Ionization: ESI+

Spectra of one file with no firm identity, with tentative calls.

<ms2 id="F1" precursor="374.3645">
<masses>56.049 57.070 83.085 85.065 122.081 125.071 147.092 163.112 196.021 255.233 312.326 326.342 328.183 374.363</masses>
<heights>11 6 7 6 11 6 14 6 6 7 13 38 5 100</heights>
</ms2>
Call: Small ions: 163.112 C11H15O+, 125.071 C6H9N2O+, 122.081 C4H12NO3+, 85.065 C5H9O+, 83.085 C6H11+, 57.070 C4H9+, 56.049 C3H6N+.

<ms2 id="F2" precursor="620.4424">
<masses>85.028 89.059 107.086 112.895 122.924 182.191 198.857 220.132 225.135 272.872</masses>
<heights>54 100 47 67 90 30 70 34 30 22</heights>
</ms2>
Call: Small ions: 89.059 C4H9O2+, 85.028 C4H5O2+. Often a marker: 89.059 (polyethylene glycol unit); isomers are possible.

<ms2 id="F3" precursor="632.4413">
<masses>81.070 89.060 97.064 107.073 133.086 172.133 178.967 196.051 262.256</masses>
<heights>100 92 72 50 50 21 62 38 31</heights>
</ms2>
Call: Small ions: 172.133 C9H18NO2+, 89.060 C4H9O2+, 81.070 C6H9+. Often a marker: 89.060 (polyethylene glycol unit); isomers are possible.

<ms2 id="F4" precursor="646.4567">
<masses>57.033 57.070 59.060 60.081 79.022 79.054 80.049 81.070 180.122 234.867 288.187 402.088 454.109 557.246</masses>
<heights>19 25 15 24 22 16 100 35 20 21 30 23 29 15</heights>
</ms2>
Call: Small ions: 81.070 C6H9+, 80.049 C5H6N+, 79.054 C6H7+, 60.081 C3H10N+, 59.060 C2H7N2+, 57.070 C4H9+, 57.033 C3H5O+.

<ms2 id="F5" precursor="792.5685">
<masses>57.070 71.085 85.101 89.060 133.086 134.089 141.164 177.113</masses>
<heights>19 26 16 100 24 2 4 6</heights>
<assignment>"C4H9+" "C5H11+" "C6H13+" "C4H9O2+" "C6H13O3+" "" "" "C8H17O4+"</assignment>
</ms2>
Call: Tentatively CCCCCCCCCCOCCOCCOCCOCCOCCOCCOCCOCCOCCOCCOCCOCCOCCOCCO or a related isomer (C38H78O15, [M+NH4]+). Estimated probability 0.70.
Possible structures for C38H78O15 [M+NH4]+ (probability): CCCCCCCCCCOCCOCCOCCOCCOCCOCCOCCOCCOCCOCCOCCOCCOCCOCCO 0.70; other 0.30

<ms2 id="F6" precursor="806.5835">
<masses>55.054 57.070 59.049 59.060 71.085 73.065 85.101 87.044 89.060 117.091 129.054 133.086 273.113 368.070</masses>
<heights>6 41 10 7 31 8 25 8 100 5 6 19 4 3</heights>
<assignment>"C4H7+" "C4H9+" "C3H7O+" "" "C5H11+" "C4H9O+" "C6H13+" "C4H7O2+" "C4H9O2+" "C6H13O2+" "C6H9O3+" "C6H13O3+" "" ""</assignment>
</ms2>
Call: Tentatively CCCCCCCCCCCOCCOCCOCCOCCOCCOCCOCCOCCOCCOCCOCCOCCOCCOCCO or a related isomer (C39H80O15, [M+NH4]+). Class: Organooxygen compounds. Estimated probability 0.51.
Possible structures for C39H80O15 [M+NH4]+ (probability): CCCCCCCCCCCOCCOCCOCCOCCOCCOCCOCCOCCOCCOCCOCCOCCOCCOCCO 0.38; other 0.62

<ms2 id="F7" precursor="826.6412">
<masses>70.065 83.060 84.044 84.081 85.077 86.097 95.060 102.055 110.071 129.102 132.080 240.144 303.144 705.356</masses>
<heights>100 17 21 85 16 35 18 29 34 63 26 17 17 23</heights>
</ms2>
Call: Small ions: 129.102 C6H13N2O+, 110.071 C5H8N3+, 102.055 C4H8NO2+, 95.060 C5H7N2+, 86.097 C5H12N+, 84.081 C5H10N+, 84.044 C4H6NO+, 83.060 C4H7N2+, 70.065 C4H8N+. Often a marker: 110.071 (histidine immonium), 86.097 (leucine or isoleucine immonium), 84.081 (lysine or pipecolate immonium); isomers are possible.

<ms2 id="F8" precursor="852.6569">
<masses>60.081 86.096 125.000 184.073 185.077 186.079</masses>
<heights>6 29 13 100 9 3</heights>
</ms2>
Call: Small ions: 86.096 C5H12N+, 60.081 C3H10N+.

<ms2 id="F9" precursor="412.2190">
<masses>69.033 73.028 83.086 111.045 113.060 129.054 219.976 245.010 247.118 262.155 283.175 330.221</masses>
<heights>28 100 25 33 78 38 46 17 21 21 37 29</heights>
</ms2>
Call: Mass differences fit C5H7NO3 to 283.175. Small ions: 113.060 C6H9O2+, 111.045 C6H7O2+, 83.086 C6H11+, 73.028 C3H5O2+, 69.033 C4H5O+.

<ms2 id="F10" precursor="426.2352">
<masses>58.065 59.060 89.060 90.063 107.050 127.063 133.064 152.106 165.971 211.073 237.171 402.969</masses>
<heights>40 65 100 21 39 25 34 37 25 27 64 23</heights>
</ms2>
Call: Small ions: 107.050 C7H7O+, 89.060 C4H9O2+, 59.060 C2H7N2+, 58.065 C3H8N+. Often a marker: 89.060 (polyethylene glycol unit); isomers are possible. Formula candidates: C19H32N5O6+ (74% of fragment height).

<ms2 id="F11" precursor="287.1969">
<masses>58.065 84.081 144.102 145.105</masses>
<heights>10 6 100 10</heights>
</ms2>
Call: Possibly a dimer of the ion at 144.102. Formula candidates: C14H27N2O4+ (80% of fragment height). Top candidate: [M+H]+ of C14H26N2O4. Assuming C14H27N2O4+: peaks explained: 144.102 C7H14NO2+, 84.081 C5H10N+, 58.065 C3H8N+.

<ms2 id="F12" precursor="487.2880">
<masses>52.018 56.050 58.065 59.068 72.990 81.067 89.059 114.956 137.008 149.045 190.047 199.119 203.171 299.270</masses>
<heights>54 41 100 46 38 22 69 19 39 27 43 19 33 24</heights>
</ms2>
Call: Small ions: 89.059 C4H9O2+, 58.065 C3H8N+, 56.050 C3H6N+, 52.018 C3H2N+. Often a marker: 89.059 (polyethylene glycol unit); isomers are possible.

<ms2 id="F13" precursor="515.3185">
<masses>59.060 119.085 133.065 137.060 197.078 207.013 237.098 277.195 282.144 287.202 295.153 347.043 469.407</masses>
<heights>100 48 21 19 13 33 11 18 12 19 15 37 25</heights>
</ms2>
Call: Small ions: 119.085 C9H11+, 59.060 C2H7N2+.

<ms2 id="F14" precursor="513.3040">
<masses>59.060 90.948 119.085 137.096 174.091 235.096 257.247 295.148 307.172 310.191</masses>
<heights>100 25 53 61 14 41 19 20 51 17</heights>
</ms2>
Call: Small ions: 137.096 C9H13O+, 59.060 C2H7N2+.

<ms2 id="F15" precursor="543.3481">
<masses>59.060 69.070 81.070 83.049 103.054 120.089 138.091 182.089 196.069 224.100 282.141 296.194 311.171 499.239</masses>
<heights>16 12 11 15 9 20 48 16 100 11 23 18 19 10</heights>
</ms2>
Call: Small ions: 138.091 C8H12NO+, 103.054 C8H7+, 83.049 C5H7O+, 81.070 C6H9+, 69.070 C5H9+, 59.060 C2H7N2+. Formula candidates: C23H48N6NaO7+ (92% of fragment height).

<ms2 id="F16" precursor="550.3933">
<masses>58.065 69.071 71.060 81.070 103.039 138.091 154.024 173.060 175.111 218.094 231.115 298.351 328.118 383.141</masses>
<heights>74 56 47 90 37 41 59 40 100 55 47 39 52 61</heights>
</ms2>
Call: Small ions: 138.091 C8H12NO+, 103.039 C4H7O3+, 81.070 C6H9+, 71.060 C3H7N2+, 58.065 C3H8N+.

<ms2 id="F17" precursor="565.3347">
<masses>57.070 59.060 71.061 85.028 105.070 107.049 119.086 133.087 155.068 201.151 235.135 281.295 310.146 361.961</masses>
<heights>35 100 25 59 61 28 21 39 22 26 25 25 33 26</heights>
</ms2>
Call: Small ions: 119.086 C9H11+, 107.049 C7H7O+, 105.070 C8H9+, 85.028 C4H5O2+, 71.061 C3H7N2+, 59.060 C2H7N2+, 57.070 C4H9+.

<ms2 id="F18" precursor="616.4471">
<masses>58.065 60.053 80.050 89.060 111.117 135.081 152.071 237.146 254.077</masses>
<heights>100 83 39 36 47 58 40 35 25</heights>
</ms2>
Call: Small ions: 152.071 C8H10NO2+, 135.081 C9H11O+, 111.117 C8H15+, 89.060 C4H9O2+, 80.050 C5H6N+, 58.065 C3H8N+. Often a marker: 89.060 (polyethylene glycol unit); isomers are possible.

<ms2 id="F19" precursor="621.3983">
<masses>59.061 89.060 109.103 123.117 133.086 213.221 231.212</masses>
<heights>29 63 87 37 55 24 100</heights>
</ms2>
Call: Ion formula probably C30H62KO10+.

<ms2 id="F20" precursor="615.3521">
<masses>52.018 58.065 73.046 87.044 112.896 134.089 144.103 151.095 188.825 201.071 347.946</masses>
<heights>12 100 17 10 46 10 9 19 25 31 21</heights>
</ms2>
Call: Small ions: 87.044 C4H7O2+, 58.065 C3H8N+, 52.018 C3H2N+.

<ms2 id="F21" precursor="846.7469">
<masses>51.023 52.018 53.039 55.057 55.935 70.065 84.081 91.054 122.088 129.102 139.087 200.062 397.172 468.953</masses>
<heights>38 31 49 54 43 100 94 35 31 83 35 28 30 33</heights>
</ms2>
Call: Small ions: 91.054 C7H7+, 84.081 C5H10N+, 70.065 C4H8N+, 53.039 C4H5+, 52.018 C3H2N+, 51.023 C4H3+. Often a marker: 91.054 (benzyl or tropylium), 84.081 (lysine or pipecolate immonium), 70.065 (proline immonium); isomers are possible.

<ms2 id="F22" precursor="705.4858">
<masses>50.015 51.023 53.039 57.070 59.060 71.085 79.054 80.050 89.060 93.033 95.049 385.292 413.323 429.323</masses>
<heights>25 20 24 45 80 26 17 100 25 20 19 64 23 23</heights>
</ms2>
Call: Small ions: 95.049 C6H7O+, 89.060 C4H9O2+, 80.050 C5H6N+, 79.054 C6H7+, 71.085 C5H11+, 59.060 C2H7N2+, 57.070 C4H9+, 53.039 C4H5+, 51.023 C4H3+. Often a marker: 89.060 (polyethylene glycol unit); isomers are possible.

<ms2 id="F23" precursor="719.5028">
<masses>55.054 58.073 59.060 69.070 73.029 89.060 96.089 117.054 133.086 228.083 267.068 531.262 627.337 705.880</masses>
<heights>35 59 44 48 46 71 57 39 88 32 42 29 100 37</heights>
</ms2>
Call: Small ions: 133.086 C6H13O3+, 117.054 C5H9O3+, 89.060 C4H9O2+, 69.070 C5H9+, 59.060 C2H7N2+, 55.054 C4H7+. Often a marker: 133.086 (polyethylene glycol unit), 89.060 (polyethylene glycol unit); isomers are possible.

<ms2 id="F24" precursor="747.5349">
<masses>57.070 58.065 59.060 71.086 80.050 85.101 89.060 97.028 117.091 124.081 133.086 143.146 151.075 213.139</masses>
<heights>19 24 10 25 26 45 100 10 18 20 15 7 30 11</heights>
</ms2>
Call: Small ions: 133.086 C6H13O3+, 117.091 C6H13O2+, 97.028 C5H5O2+, 89.060 C4H9O2+, 85.101 C6H13+, 80.050 C5H6N+, 71.086 C5H11+, 59.060 C2H7N2+, 58.065 C3H8N+, 57.070 C4H9+. Often a marker: 89.060 (polyethylene glycol unit); isomers are possible.

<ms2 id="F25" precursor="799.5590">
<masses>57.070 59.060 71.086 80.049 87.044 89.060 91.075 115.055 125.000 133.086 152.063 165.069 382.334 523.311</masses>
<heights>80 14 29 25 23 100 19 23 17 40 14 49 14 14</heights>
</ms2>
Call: Small ions: 133.086 C6H13O3+, 115.055 C9H7+, 91.075 C4H11O2+, 89.060 C4H9O2+, 87.044 C4H7O2+, 80.049 C5H6N+, 71.086 C5H11+, 59.060 C2H7N2+, 57.070 C4H9+. Often a marker: 133.086 (polyethylene glycol unit), 89.060 (polyethylene glycol unit); isomers are possible.

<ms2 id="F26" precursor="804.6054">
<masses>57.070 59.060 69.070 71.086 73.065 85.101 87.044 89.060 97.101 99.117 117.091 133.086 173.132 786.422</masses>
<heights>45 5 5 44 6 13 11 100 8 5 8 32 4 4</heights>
<assignment>"C4H9+" "" "C5H9+" "C5H11+" "C4H9O+" "C6H13+" "C4H7O2+" "C4H9O2+" "C7H13+" "C7H15+" "C6H13O2+" "C6H13O3+" "C13H17+" ""</assignment>
</ms2>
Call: Tentatively CCCCCCCCCCCCCCOCCOCCOCCOCCOCCOCCOCCOCCOCCOCCOCCOCCOCCO or a related isomer (C40H82O14, [M+NH4]+). Class: Organooxygen compounds. Estimated probability 0.51.
Possible structures for C40H82O14 [M+NH4]+ (probability): CCCCCCCCCCCCCCOCCOCCOCCOCCOCCOCCOCCOCCOCCOCCOCCOCCOCCO 0.51; other 0.49

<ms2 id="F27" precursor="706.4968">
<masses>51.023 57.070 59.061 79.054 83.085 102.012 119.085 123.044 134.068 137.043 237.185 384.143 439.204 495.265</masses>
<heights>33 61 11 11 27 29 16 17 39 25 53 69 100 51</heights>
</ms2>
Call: Small ions: 123.044 C7H7O2+, 119.085 C9H11+, 83.085 C6H11+, 79.054 C6H7+, 59.061 C2H7N2+, 57.070 C4H9+, 51.023 C4H3+.

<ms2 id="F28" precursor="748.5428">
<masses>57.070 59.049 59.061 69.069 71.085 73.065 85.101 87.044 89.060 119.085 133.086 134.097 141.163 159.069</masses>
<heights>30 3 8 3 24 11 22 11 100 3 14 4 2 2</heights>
<assignment>"C4H9+" "" "" "" "C5H11+" "C4H9O+" "C6H13+" "C4H7O2+" "C4H9O2+" "" "C6H13O3+" "" "" ""</assignment>
</ms2>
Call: Tentatively CCCCCCCCCCOCCOCCOCCOCCOCCOCCOCCOCCOCCOCCOCCOCCOCCO or a related isomer (C36H74O14, [M+NH4]+). Estimated probability 0.58.
Possible structures for C36H74O14 [M+NH4]+ (probability): CCCCCCCCCCOCCOCCOCCOCCOCCOCCOCCOCCOCCOCCOCCOCCOCCO 0.58; other 0.42

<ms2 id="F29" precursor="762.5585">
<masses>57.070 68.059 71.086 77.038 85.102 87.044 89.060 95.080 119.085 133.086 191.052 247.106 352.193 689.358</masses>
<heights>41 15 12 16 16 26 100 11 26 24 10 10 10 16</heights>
<assignment>"C4H9+" "" "C5H11+" "C6H5+" "C6H13+" "C4H7O2+" "C4H9O2+" "" "C9H11+" "C6H13O3+" "" "" "" ""</assignment>
</ms2>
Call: Ion formula probably C37H80NO14+. Estimated probability 0.51.
Possible structures for C37H76O14 [M+NH4]+ (probability): CCCCCCCCCCCOCCOCCOCCOCCOCCOCCOCCOCCOCCOCCOCCOCCOCCO 0.17; other 0.83
